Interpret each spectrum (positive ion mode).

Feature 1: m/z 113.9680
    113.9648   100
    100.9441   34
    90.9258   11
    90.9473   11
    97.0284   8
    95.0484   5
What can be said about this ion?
Likely inorganic or metal-containing ion. Eluted at 3.3 min.

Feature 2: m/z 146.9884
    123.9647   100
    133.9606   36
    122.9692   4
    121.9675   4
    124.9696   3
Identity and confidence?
Likely inorganic or metal-containing ion. Eluted at 10.5 min.

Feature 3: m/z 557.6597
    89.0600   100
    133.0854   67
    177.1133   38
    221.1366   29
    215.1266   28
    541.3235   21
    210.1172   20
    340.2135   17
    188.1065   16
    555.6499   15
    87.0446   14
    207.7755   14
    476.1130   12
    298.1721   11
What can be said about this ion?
Small ions: 89.0600 C4H9O2+, 87.0446 C4H7O2+. Commonly read as 89.0600 (polyethylene glycol unit), though other structures fit. No formula scored well. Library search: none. Eluted at 3.9 min.

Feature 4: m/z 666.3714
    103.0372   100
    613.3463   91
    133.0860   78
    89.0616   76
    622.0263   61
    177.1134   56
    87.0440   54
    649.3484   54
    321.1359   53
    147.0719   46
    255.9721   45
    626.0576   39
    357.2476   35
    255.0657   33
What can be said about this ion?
Small ions: 133.0860 C6H13O3+, 87.0440 C4H7O2+. Commonly read as 133.0860 (polyethylene glycol unit), though other structures fit. No formula scored well. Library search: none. Eluted at 3.1 min.

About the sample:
Organism or sample type: Homo sapiens
Mass spectrometer: maXis impact HD
Material: stool (fecal swab)
Extract: 90% ethanol-water
Method: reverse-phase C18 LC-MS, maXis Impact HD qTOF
Dataset: American Gut Phase 1 - Metabolomics
Repository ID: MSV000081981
